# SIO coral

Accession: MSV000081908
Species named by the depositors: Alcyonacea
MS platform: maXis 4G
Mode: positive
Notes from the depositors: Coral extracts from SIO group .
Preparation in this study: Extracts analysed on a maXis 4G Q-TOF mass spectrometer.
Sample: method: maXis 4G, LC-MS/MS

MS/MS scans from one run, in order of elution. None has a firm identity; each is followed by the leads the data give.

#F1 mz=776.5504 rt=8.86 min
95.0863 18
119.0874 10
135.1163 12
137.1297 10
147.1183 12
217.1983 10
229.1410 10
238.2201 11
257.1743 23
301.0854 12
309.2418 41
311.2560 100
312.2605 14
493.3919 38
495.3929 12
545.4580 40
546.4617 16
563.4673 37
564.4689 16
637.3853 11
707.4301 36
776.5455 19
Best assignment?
Small ions: 135.1163 C10H15+. No formula scored well. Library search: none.

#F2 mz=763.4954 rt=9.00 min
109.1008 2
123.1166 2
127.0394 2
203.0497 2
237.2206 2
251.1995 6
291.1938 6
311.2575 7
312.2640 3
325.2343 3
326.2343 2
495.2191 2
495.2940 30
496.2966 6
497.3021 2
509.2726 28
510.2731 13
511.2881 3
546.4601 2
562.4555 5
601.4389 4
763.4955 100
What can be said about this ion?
Best ion formula, uncertain: C41H72NaO11+. Estimated probability 0.69.
Peak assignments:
- 109.1008 = C8H13+
- 123.1166 = C9H15+
- 127.0394 = C6H7O3+
- 237.2206 = C16H29O+
- 251.1995 = C16H27O2+
- 291.1938 = C18H27O3+
- 311.2575 = C19H35O3+
- 325.2343 = C17H34NaO4+
- 495.2191 = C23H36NaO10+
- 495.2940 = C27H43O8+
- 601.4389 = C35H62NaO6+
- 763.4955 = precursor

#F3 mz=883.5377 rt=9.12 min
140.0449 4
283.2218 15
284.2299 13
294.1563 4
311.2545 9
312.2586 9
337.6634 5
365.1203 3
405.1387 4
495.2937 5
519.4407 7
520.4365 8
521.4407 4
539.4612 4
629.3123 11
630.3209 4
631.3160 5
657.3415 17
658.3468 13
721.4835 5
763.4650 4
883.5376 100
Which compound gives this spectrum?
Precursor loses C6H10O5 to 721.4835. Small ions: 140.0449 C5H6N3O2+. No formula scored well. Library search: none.

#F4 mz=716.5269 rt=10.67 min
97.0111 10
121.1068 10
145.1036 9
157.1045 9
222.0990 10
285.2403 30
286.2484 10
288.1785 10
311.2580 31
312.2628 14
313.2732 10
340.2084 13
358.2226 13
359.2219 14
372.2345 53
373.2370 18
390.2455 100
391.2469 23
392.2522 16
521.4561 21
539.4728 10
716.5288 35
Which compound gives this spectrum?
Best ion formula, uncertain: C43H74NO5S+. Estimated probability 0.70.
Peak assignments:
- 97.0111 = C5H5S+
- 145.1036 = C8H17S+
- 157.1045 = C9H17S+
- 285.2403 = C17H33O3+
- 311.2580 = C19H35O3+
- 313.2732 = C19H37O3+
- 340.2084 = C22H30NS+
- 359.2219 = C22H31O4+
- 372.2345 = C23H34NOS+
- 390.2455 = C23H36NO2S+
- 521.4561 = C33H61O4+
- 716.5288 = precursor

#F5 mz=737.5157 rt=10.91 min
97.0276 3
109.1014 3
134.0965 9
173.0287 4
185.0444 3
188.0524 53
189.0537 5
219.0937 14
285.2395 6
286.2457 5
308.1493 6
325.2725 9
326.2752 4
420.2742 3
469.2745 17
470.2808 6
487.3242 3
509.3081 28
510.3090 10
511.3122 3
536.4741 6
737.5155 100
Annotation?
Small ions: 134.0965 C9H12N+, 109.1014 C8H13+. No formula scored well. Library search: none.

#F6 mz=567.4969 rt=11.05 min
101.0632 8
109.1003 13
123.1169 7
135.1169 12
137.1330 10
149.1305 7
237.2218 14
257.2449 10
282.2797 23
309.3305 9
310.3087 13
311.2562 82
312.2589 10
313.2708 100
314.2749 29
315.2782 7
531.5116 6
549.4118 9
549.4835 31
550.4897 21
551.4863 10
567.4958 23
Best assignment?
Precursor loses H2O to 549.4835. Small ions: 135.1169 C10H15+, 123.1169 C9H15+, 109.1003 C8H13+. No formula scored well. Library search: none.

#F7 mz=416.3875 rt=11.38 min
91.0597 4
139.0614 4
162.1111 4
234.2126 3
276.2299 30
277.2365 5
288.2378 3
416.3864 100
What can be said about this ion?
Best ion formula, uncertain: C28H50NO+. Estimated probability 0.65.
Peak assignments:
- 276.2299 = C18H30NO+
- 416.3864 = precursor

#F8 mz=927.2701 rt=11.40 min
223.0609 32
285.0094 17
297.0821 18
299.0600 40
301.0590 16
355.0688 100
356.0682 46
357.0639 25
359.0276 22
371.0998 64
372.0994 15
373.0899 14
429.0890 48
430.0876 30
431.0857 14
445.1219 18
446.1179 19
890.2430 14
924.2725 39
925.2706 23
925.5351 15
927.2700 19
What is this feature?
Reads as siloxane background ion. Estimated probability 0.95.
